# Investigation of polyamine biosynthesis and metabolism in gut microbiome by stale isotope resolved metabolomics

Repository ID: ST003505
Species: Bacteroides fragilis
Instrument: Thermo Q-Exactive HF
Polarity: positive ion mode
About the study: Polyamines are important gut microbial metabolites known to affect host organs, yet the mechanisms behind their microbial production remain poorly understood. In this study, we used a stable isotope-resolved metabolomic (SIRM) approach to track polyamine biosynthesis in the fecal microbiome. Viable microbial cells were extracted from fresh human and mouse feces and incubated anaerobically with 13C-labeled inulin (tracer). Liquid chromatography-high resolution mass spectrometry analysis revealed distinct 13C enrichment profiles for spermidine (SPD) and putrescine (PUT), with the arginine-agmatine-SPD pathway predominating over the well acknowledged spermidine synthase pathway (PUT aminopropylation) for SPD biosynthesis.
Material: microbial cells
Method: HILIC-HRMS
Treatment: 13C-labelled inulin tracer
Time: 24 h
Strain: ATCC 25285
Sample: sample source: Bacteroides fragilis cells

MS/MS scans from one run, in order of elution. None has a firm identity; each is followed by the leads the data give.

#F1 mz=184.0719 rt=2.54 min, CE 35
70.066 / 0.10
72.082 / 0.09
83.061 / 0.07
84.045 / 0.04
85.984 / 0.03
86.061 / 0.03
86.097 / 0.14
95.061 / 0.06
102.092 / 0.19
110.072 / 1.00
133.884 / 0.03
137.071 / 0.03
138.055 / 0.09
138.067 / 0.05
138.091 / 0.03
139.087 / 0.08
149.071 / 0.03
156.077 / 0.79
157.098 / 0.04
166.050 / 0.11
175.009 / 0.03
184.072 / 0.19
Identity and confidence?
Mass differences fit CO to 156.077, C2H2O3 to 110.072. Fragment formulas: 156.077 C6H10N3O2+, 110.072 C5H8N3+, 72.082 C4H10N+, 70.066 C4H8N+. Tentatively 2-formamido-3-(1H-imidazol-5-yl)propanoic acid, O=CNC(Cc1cnc[nH]1)C(=O)O or a related isomer (C7H9N3O3, [M+H]+). Likely class: Carboxylic acids and derivatives.
Chance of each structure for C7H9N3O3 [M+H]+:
2-formamido-3-(1H-imidazol-5-yl)propanoic acid, O=CNC(Cc1cnc[nH]1)C(=O)O (40%)
other (60%)

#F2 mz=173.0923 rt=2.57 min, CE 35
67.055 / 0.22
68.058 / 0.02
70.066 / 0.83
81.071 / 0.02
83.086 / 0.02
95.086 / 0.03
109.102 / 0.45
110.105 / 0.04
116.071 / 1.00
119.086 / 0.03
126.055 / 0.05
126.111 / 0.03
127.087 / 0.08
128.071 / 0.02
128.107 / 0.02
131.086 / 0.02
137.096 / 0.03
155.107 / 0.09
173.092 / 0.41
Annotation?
Tentatively Glycyl-L-proline, NCC(=O)N1CCCC1C(=O)O or a related isomer (C7H12N2O3, [M+H]+). Likely class: Carboxylic acids and derivatives.
Chance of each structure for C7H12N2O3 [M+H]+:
Glycyl-L-proline, NCC(=O)N1CCCC1C(=O)O (54%)
other (46%)

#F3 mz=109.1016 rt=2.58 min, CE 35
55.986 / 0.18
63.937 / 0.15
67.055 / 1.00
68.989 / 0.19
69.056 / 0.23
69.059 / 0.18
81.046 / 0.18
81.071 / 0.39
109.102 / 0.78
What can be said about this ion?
Mass differences fit C2H4 to 81.071, C3H6 to 67.055. Ion formula probably C8H13+.

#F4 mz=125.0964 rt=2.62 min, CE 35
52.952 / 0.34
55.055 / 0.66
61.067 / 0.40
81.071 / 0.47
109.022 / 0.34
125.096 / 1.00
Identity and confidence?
Main product ions: 81.071 C6H9+, 55.055 C4H7+. Ion formula probably C8H13O+.
Chance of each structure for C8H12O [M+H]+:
2,4-Octadienal, CCCC=CC=CC=O (28%)
other (72%)

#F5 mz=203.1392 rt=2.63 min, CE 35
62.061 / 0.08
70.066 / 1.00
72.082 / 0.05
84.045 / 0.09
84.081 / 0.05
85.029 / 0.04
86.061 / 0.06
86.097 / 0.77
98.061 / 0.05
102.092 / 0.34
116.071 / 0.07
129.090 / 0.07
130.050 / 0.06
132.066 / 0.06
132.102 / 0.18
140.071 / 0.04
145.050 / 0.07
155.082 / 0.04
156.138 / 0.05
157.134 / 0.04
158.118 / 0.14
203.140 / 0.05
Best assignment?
Ion C9H19N2O3+, likely [M+H]+ of C9H18N2O3; structure open. The spectrum may be mixed.
Chance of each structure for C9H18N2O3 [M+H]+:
Ala-Leu, CC(C)CC(NC(=O)C(C)N)C(=O)O (14%)
other (86%)

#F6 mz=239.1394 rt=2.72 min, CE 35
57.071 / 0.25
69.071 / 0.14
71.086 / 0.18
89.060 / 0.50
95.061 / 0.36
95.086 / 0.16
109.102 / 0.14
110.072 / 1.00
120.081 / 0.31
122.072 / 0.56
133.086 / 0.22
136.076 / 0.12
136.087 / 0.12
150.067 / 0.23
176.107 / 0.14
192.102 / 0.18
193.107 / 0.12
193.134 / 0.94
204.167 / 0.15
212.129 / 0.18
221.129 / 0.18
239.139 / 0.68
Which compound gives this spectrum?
Mass differences fit CH2O2 to 193.134. Fragments: 193.134 C11H17N2O+, 120.081 C8H10N+, 95.061 C5H7N2+, 57.071 C4H9+. Composition C12H19N2O3+; not identified further. The spectrum may be mixed.

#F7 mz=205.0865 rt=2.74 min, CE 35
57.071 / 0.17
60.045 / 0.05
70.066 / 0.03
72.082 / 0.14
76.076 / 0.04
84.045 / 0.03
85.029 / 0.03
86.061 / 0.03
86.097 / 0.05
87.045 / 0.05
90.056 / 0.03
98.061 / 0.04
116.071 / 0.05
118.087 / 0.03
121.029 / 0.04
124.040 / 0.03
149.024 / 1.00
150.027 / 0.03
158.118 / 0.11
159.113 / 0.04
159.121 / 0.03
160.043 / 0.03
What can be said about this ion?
Mass differences fit C4H8 to 149.024. Ion formula probably C12H13O3+.

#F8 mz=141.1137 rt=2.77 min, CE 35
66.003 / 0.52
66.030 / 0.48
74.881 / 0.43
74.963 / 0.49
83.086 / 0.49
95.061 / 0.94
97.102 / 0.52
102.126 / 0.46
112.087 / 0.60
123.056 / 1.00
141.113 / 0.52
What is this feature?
Ion C6H13N4+, likely [M+H]+ of C6H12N4; structure open.

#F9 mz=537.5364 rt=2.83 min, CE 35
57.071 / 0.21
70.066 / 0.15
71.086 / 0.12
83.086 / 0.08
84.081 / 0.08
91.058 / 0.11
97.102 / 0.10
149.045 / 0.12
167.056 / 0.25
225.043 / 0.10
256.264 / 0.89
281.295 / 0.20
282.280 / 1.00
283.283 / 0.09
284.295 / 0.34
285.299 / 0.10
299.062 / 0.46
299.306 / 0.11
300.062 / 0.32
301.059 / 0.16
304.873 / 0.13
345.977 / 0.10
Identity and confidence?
Fragments with one fitting formula: 149.045 C5H9O5+, 97.102 C7H13+, 71.086 C5H11+. Formula: undetermined. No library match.

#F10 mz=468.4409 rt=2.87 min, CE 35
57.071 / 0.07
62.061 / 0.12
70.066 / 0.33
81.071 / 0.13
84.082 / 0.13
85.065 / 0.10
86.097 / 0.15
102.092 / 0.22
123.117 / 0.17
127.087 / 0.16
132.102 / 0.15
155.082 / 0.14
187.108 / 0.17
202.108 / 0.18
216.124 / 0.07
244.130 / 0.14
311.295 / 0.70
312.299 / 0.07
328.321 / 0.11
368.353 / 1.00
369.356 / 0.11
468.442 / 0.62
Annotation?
Ion formula probably C29H58NO3+.
Chance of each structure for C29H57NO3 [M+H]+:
CCCCCCCCCCCCCCCCCC(=O)OCCN1C(C)(C)CC(O)CC1(C)C (19%)
other (81%)

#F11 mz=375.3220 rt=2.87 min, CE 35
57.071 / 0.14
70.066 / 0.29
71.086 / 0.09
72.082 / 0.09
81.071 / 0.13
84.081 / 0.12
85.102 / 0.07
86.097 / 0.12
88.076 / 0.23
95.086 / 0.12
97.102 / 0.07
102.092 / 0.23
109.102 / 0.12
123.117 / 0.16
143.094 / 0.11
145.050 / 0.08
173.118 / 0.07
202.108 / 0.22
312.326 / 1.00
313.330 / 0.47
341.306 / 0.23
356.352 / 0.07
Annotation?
Fragments with one fitting formula: 102.092 C5H12NO+, 88.076 C4H10NO+, 70.066 C4H8N+. Often a marker: 70.066 (proline immonium); isomers are possible. Formula: undetermined. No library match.

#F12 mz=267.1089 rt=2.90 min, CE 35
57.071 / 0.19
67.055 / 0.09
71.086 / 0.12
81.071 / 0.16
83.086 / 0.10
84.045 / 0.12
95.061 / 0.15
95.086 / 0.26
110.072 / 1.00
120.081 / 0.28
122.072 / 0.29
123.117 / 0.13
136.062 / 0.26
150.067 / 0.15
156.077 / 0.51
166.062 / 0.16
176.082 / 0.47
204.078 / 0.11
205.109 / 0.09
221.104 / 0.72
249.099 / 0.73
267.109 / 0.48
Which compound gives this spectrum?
Mass differences fit H2O to 249.099, CH2O2 to 221.104. Ion formula probably C11H15N4O4+. This spectrum alone may not be enough to confirm it.
Chance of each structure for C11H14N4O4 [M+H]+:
O=C1CCC(C(=O)NC(Cc2cnc[nH]2)C(=O)O)N1 (9%)
O=C(O)CCC1NC(=O)C(Cc2cnc[nH]2)NC1=O (in silico) (4%)
other (87%)

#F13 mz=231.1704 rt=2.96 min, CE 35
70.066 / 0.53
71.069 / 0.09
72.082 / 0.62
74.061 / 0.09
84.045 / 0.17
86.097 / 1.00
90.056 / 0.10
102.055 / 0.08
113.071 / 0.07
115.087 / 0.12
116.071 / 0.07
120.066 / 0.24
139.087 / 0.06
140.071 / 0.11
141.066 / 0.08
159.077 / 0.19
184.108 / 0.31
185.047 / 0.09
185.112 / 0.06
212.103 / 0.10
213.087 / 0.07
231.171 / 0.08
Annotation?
Assigned ions: 86.097 C5H12N+, 72.082 C4H10N+, 70.066 C4H8N+. Ion C11H23N2O3+, likely [M+H]+ of C11H22N2O3; structure open. Likely class: Carboxylic acids and derivatives.
Chance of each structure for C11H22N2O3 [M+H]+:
Leucylvaline, CC(C)CC(N)C(=O)NC(C(=O)O)C(C)C (5%)
Valylleucine, CC(C)CC(NC(=O)C(N)C(C)C)C(=O)O (4%)
H-Ile-Val-OH, CCC(C)C(N)C(=O)NC(C(=O)O)C(C)C (3%)
other (88%)

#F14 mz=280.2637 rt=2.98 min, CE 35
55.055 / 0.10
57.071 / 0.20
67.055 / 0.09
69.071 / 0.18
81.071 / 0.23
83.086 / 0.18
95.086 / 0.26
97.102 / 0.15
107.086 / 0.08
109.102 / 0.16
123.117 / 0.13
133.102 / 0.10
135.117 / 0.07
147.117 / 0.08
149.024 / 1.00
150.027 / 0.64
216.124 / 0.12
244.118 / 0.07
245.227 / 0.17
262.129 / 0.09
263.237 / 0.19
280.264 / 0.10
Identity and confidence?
Mass differences fit NH3 to 263.237, H2O + NH3 to 245.227. Composition C18H34NO+; not identified further.

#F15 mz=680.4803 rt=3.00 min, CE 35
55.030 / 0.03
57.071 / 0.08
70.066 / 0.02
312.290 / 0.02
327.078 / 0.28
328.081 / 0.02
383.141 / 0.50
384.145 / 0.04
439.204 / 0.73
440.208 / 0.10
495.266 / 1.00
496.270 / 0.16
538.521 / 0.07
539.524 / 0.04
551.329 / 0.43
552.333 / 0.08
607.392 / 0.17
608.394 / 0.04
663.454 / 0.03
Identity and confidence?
Likely Tris(2,4-di-tert-butylphenyl)phosphate, CC(C)(C)c1ccc(OP(=O)(Oc2ccc(C(C)(C)C)cc2C(C)(C)C)Oc2ccc(C(C)(C)C)cc2C(C)(C)C)c(C(C)(C)C)c1 (C42H63O4P, [M+NH4]+). Likely class: Organic phosphoric acids and derivatives.
Chance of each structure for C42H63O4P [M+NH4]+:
Tris(2,4-di-tert-butylphenyl)phosphate, CC(C)(C)c1ccc(OP(=O)(Oc2ccc(C(C)(C)C)cc2C(C)(C)C)Oc2ccc(C(C)(C)C)cc2C(C)(C)C)c(C(C)(C)C)c1 (84%)
other (16%)

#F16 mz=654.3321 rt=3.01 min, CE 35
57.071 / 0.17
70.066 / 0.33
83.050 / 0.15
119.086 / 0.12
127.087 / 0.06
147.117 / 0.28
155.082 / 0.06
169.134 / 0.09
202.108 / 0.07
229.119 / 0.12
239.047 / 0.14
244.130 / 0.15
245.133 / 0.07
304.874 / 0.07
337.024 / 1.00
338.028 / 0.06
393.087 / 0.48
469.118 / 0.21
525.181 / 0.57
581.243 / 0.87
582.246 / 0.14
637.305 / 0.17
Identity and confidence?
Ion formula probably C33H54NO8P2+.

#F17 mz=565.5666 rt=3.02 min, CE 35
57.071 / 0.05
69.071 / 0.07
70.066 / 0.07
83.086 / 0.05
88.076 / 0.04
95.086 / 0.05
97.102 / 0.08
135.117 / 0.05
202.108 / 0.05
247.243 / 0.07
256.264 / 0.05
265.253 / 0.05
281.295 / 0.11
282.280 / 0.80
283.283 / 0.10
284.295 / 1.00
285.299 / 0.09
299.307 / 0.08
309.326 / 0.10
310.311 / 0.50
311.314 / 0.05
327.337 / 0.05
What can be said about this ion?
Tentatively N-[2-(hexadecanoylamino)ethyl]octadecanamide, CCCCCCCCCCCCCCCCCC(=O)NCCNC(=O)CCCCCCCCCCCCCCC or a related isomer (C36H72N2O2, [M+H]+). A better scan would help confirm this.
Chance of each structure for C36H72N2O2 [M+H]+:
N-[2-(hexadecanoylamino)ethyl]octadecanamide, CCCCCCCCCCCCCCCCCC(=O)NCCNC(=O)CCCCCCCCCCCCCCC (69%)
other (31%)

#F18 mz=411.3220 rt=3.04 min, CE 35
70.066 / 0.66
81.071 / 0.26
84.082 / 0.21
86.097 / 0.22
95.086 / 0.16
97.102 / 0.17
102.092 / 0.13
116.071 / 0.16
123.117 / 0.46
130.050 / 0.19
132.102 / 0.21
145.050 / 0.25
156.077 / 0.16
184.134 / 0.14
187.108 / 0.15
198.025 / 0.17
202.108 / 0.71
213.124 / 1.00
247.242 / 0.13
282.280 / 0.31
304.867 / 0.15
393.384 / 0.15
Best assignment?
Mass differences fit C5H7NO3 to 282.280. Peaks explained: 213.124 C10H17N2O3+, 202.108 C9H16NO4+. Ion formula probably C23H43N2O4+.

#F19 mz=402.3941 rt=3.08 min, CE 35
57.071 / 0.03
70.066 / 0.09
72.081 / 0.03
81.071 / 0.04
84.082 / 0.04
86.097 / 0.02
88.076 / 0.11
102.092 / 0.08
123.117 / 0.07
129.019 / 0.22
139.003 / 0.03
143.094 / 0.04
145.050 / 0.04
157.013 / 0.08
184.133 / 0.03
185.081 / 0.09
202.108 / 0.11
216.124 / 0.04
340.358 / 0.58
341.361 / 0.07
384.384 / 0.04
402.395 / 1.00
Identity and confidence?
Peaks explained: 340.358 C22H46NO+, 102.092 C5H12NO+, 88.076 C4H10NO+, 70.066 C4H8N+. Ion C24H52NO3+, likely [M+H]+ of C24H51NO3; structure open.
Chance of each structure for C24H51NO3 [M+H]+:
2-[2-(2-hydroxyethoxy)ethyl-octadecylamino]ethanol, CCCCCCCCCCCCCCCCCCN(CCO)CCOCCO (29%)
other (71%)

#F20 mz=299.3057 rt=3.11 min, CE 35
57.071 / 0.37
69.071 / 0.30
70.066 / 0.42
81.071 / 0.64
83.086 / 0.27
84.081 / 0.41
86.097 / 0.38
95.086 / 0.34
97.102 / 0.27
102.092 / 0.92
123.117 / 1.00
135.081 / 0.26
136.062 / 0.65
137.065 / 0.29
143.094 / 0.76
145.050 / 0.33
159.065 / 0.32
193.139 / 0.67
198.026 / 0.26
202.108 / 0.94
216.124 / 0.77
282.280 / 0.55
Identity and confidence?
Mass differences fit NH3 to 282.280. Ion formula probably C18H39N2O+.

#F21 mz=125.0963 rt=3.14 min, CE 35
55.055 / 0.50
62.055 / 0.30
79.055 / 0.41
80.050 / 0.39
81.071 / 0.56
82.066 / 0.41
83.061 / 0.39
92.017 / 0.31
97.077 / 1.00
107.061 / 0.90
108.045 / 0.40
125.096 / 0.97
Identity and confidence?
Mass differences fit C2H6O to 79.055. Ion formula probably C8H13O+.

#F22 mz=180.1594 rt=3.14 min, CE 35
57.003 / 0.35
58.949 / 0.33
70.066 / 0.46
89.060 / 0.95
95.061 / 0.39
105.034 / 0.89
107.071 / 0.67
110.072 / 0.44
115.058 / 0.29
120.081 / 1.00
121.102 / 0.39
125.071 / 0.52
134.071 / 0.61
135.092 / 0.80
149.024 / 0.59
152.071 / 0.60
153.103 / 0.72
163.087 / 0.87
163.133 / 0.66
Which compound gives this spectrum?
Mass differences fit NH3 to 163.133. Ion formula probably C8H22NO3+. A better scan would help confirm this. Much of the strong signal is not assigned to this ion.
